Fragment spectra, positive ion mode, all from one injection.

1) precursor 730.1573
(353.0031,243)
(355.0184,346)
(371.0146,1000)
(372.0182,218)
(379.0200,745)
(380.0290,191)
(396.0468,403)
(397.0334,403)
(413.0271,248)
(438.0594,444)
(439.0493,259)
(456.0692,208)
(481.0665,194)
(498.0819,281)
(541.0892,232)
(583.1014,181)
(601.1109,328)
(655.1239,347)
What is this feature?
Precursor loses C2H5NO2 to 655.1239, C5H7NO3 to 601.1109. Retention 179 s.

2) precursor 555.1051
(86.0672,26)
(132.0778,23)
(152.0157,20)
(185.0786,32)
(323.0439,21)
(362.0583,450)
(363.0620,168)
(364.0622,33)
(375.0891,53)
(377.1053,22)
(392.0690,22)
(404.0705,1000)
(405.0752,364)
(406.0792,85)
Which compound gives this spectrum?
Tentative formulas, best first: C21H23N4O12S+ (score 0.10, explains 92%). Retention 191 s.

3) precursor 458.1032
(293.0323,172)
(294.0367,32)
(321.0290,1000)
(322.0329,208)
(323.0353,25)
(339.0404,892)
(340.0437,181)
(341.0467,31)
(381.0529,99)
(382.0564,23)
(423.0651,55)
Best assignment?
Tentative formulas, best first: C21H20N3O7S+ (score 0.39, explains 95%). Retention 195 s.

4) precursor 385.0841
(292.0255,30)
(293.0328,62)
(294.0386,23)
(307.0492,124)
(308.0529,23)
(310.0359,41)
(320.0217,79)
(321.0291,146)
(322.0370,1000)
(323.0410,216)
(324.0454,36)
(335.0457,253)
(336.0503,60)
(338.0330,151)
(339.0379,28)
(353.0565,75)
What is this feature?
Tentative formulas, best first: C17H16F3N2O3S+ (score 0.38, explains 92%). Retention 185 s.

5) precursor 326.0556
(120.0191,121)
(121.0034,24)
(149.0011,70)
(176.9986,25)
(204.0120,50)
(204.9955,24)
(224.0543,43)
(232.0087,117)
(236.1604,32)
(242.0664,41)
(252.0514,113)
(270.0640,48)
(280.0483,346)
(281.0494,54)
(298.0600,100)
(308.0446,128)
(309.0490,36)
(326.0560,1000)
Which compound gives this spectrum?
Precursor loses H2O to 308.0446, CO to 298.0600, CH2O2 to 280.0483. Retention 170 s.

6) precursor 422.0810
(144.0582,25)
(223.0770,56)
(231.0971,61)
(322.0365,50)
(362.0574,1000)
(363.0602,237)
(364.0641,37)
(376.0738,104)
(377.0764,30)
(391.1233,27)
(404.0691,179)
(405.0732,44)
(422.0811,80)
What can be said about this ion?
Precursor loses H2O to 404.0691, CH2O2 to 376.0738, C2H4O2 to 362.0574. Tentative formulas, best first: C18H14F2N3O7+ (score 0.21, explains 80%). Retention 197 s.

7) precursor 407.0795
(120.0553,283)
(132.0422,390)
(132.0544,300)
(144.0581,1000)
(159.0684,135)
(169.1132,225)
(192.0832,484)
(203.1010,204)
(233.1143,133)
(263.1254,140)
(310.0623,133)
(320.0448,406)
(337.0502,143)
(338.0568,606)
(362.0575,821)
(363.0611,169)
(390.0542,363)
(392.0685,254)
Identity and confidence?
Precursor loses CH3NO to 362.0575. Fragments with one fitting formula: 120.0553 C6H6N3+. Retention 186 s.

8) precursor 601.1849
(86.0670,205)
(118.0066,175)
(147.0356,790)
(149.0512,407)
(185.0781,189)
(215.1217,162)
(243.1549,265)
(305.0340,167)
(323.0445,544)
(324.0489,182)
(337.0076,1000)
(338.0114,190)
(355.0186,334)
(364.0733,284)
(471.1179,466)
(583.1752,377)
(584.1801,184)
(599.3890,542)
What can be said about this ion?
Precursor loses H2O to 583.1752. Retention 189 s.

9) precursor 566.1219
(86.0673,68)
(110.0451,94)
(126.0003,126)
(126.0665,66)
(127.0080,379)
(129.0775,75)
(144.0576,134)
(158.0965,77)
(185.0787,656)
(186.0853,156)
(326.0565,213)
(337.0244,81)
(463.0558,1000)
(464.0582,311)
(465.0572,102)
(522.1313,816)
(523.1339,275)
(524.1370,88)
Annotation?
Precursor loses CO2 to 522.1313. Fragments with one fitting formula: 158.0965 C11H12N+. Retention 167 s.

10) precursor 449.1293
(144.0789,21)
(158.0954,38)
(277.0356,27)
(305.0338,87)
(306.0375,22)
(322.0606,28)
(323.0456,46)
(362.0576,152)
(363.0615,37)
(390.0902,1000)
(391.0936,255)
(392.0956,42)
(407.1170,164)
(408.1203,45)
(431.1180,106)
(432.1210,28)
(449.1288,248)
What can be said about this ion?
Precursor loses H2O to 431.1180, C2H2O to 407.1170. Tentative formulas, best first: C23H21N4O4S+ (score 0.23, explains 74%). Retention 197 s.

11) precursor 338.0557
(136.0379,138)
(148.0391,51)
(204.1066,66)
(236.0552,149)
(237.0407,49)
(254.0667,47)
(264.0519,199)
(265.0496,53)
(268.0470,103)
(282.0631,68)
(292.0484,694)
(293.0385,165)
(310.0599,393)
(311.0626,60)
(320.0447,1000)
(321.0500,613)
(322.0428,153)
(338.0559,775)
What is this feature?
Precursor loses H2O to 320.0447, CO to 310.0599, CH2O2 to 292.0484. Retention 174 s.

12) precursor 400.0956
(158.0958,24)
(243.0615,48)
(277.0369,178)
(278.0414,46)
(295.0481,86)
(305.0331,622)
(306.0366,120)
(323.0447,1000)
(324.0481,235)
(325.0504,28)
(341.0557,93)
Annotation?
Tentative formulas, best first: C17H17F3N3O3S+ (score 0.23, explains 89%). Retention 199 s.

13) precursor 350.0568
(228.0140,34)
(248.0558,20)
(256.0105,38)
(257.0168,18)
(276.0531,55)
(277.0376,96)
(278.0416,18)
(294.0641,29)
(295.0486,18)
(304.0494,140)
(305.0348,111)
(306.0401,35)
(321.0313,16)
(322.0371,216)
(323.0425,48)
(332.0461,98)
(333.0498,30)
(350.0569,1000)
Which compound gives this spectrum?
Precursor loses H2O to 332.0461, CH3NO to 305.0348, CH2O2 to 304.0494. Retention 202 s.

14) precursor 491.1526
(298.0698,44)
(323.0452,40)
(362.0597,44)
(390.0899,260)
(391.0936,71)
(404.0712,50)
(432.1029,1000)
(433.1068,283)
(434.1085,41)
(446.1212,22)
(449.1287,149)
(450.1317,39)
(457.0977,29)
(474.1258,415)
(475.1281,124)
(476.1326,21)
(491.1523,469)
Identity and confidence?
Precursor loses NH3 to 474.1258. Tentative formulas, best first: C23H28ClN4O4S+ (score 0.24, explains 72%). Retention 202 s.

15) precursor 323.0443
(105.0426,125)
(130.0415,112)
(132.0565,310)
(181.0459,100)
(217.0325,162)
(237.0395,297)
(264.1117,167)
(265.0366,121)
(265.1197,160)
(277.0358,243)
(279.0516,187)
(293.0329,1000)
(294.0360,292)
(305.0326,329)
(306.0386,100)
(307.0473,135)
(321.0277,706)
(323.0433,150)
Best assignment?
Precursor loses H2O to 305.0326, CH2O to 293.0329. Tentative formulas, best first: C13H12N2O6P+ (score 0.52, explains 74%); C14H12ClN2O5+ (score 0.11, explains 65%). Top candidate: [M+H]+ of C13H11N2O6P. Under C13H12N2O6P+: peaks explained: 305.0326 C13H10N2O5P+, 293.0329 C12H10N2O5P+, 279.0516 C12H12N2O4P+, 277.0358 C12H10N2O4P+, 265.0366 C11H10N2O4P+. Retention 201 s.

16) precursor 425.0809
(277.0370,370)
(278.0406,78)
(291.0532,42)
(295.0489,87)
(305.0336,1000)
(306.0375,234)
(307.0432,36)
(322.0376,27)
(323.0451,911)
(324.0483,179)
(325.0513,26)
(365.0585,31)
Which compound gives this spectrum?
Tentative formulas, best first: C13H21N4O8S2+ (score 0.27, explains 100%). Retention 210 s.

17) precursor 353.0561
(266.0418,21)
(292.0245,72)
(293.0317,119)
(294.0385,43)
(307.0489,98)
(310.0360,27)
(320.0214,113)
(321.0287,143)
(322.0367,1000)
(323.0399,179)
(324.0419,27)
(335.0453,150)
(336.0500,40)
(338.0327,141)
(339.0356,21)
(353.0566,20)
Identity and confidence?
Precursor loses H2O to 335.0453, CH4O to 321.0287. Retention 176 s.

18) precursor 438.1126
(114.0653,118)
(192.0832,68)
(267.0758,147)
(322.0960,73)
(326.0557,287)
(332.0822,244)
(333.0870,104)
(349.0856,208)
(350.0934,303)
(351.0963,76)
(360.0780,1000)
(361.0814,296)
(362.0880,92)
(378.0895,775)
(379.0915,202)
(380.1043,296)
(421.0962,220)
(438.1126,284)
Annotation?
Precursor loses C2H4O2 to 378.0895. Fragments with one fitting formula: 114.0653 C4H8N3O+. Tentative formulas, best first: C22H20N3O5S+ (score 0.46, explains 90%). Retention 177 s.

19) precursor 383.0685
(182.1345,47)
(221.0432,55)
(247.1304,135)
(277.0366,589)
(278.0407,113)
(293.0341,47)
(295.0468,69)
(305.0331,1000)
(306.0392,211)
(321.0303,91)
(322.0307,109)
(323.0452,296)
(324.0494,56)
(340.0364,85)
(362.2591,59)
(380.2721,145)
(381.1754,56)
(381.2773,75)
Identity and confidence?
Precursor loses C2H4O2 to 323.0452. Tentative formulas, best first: C17H14F3N2O3S+ (score 0.33, explains 66%). Retention 210 s.

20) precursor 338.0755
(176.9989,54)
(204.0115,539)
(204.9986,41)
(205.0138,58)
(205.0799,33)
(208.0192,171)
(209.0249,38)
(236.0395,740)
(237.0430,75)
(251.0404,1000)
(252.0442,104)
(264.0366,188)
(278.0532,46) <C13H7F3N3O+>
(279.0372,121) <C13H6F3N2O2+>
(292.0479,32)
(310.0603,27)
(320.0453,49)
(321.0475,27)
Identity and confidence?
Likely formula C15H10F3N3O3 ([M+H]+, ion C15H11F3N3O3+). Estimated probability 0.76. Retention 178 s.
Possible structures for C15H10F3N3O3 [M+H]+ (probability): COC(=O)c1cn2c(cn1)cc1c(C(F)(F)F)cc(C(C)=O)nc12 0.05; COc1cc(C(F)(F)F)nc2c1c(=O)[nH]c(=O)n2-c1ccccc1 0.05; not listed 0.90

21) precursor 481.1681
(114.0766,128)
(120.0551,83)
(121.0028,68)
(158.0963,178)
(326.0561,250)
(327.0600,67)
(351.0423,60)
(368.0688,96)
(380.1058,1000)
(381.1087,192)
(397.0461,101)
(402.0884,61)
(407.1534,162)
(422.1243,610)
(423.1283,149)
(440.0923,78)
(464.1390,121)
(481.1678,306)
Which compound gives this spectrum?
Precursor loses NH3 to 464.1390. Fragments with one fitting formula: 158.0963 C11H12N+, 120.0551 C6H6N3+. Retention 189 s.

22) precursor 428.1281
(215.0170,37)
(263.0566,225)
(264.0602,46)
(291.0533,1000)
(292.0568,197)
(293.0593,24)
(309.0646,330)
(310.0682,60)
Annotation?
Tentative formulas, best first: C21H22N3O5S+ (score 0.71, explains 94%). Top candidate: [M+H]+ of C21H21N3O5S. Retention 203 s.

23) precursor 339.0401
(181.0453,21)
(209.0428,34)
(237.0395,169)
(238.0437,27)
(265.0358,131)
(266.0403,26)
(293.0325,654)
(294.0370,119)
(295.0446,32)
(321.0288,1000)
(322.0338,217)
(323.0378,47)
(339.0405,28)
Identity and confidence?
Precursor loses H2O to 321.0288. Tentative formulas, best first: C14H12ClN2O6+ (score 0.17, explains 74%). Retention 200 s.

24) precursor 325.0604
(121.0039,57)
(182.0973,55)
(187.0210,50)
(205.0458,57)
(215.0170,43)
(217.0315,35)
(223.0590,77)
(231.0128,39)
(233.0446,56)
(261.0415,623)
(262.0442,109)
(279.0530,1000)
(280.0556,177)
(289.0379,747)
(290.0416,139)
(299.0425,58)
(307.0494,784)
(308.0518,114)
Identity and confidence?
Precursor loses H2O to 307.0494, 2 H2O to 289.0379, CH2O2 to 279.0530. Tentative formulas, best first: C14H14ClN2O5+ (score 0.23, explains 65%). Retention 194 s.

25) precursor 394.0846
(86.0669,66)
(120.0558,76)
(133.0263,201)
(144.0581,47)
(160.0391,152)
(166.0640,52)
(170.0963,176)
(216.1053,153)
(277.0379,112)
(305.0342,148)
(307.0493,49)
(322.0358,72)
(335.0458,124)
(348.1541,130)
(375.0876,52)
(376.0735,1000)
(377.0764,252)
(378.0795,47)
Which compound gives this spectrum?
Precursor loses H2O to 376.0735. Fragments with one fitting formula: 170.0963 C12H12N+. Tentative formulas, best first: C18H15F3N3O2S+ (score 0.14, explains 74%). Retention 197 s.

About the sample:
Sample origin: Boletopsis grisea group
Acquired on: impact HD
Extract: methanol
Material: mushroom fruiting body tissue
Setting: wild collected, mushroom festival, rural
Data set: Mount Pisgah Mushrooms 2019 Samples
